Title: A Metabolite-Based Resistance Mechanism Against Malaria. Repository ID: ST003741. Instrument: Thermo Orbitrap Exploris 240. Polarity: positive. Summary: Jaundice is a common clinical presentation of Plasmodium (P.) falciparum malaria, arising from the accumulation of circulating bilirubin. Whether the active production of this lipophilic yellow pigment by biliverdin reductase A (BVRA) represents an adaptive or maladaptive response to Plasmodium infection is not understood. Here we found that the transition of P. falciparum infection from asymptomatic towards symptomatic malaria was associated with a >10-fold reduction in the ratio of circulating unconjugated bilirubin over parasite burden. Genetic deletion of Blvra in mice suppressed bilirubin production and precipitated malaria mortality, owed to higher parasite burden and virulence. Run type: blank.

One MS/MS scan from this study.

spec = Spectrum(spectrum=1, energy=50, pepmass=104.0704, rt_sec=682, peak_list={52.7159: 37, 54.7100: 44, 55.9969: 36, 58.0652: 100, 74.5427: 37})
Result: Mass differences fit CH2O2 to 58.0652. The ion is C4H10NO2+.
